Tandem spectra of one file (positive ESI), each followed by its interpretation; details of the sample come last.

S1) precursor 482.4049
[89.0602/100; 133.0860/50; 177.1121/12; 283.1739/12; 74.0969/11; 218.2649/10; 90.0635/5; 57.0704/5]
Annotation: Likely formula C25H52O7 ([M+NH4]+, ion C25H56NO7+). Likely class: Organooxygen compounds. (p = 0.89). Elutes at 13.2 min.
Structure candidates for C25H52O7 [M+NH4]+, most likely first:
  CCCCCCCCCCCCCOCCOCCOCCOCCOCCOCCO: 0.28
  CCCCCCCCCCCC(C)OCCOCCOCCOCCOCCOCCO (in silico): 0.06
  none of these: 0.66
Assigned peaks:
  57.0704 = C4H9+

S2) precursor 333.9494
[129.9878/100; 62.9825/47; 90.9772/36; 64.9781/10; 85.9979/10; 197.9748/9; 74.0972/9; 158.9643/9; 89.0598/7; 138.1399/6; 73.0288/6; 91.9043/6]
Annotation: Reads as inorganic or metal-containing ion. (p = 0.80). Elutes at 13.3 min.

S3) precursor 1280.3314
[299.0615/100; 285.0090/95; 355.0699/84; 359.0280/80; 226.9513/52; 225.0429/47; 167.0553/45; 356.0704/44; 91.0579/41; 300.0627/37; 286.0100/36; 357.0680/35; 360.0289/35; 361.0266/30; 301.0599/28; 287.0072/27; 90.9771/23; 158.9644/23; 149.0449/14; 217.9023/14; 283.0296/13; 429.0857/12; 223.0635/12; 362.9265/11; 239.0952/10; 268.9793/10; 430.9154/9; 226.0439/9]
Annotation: Reads as siloxane background ion. (p = 0.95). Elutes at 13.3 min.

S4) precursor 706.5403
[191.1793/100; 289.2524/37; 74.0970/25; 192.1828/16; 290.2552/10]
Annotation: Ranked ion formulas (unconfirmed): C45H72NO5+ 0.41. Elutes at 13.5 min.

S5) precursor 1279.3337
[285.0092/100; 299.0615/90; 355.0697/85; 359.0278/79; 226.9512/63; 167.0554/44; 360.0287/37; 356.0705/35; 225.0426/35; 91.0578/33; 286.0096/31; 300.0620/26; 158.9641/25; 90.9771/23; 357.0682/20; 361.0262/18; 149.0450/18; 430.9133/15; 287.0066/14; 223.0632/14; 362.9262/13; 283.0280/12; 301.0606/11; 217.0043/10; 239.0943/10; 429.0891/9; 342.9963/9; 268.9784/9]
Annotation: Reads as siloxane background ion. (p = 0.95). Elutes at 13.5 min.

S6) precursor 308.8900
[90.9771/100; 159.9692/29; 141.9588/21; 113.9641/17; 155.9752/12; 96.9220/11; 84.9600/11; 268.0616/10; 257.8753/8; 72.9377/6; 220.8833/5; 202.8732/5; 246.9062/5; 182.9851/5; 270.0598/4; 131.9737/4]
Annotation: Reads as inorganic or metal-containing ion. (p = 0.80). Elutes at 13.6 min.

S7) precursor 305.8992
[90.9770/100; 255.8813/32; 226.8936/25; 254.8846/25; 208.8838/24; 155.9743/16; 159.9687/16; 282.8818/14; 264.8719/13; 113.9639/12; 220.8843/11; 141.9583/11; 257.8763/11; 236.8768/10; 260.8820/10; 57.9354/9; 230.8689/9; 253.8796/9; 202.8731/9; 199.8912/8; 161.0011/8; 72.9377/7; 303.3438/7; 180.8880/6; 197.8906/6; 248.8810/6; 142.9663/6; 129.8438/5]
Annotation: Reads as inorganic or metal-containing ion. (p = 0.80). Elutes at 13.7 min.

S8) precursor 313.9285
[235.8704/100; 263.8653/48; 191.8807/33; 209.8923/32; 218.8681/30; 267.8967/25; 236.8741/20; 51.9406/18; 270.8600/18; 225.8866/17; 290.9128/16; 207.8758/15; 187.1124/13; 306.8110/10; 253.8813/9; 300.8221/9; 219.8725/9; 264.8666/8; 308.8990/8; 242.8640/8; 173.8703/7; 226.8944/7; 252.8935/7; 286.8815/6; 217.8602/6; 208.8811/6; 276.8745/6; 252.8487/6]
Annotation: Reads as inorganic or metal-containing ion. (p = 0.80). Elutes at 13.7 min.

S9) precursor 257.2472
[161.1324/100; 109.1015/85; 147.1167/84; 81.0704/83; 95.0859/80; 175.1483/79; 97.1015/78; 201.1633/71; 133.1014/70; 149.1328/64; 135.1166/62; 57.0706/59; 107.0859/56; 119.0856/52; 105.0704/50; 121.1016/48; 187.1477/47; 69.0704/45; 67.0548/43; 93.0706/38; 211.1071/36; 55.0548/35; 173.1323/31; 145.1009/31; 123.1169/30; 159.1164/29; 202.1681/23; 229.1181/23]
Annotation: Best ion formula, uncertain: C16H33O2+. Elutes at 15.8 min.

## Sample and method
Source given for the study: environmental samples
Mass spectrometer: Q Exactive HF
Preparation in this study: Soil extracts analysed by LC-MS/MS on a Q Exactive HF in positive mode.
Setting: forest
Material: forest soil
Method: positive mode LC-MS/MS, Q Exactive HF
Dataset: Tuebingen Forest Soil Meta-Metabolome
Keywords: Soil, Meta-Metabolome
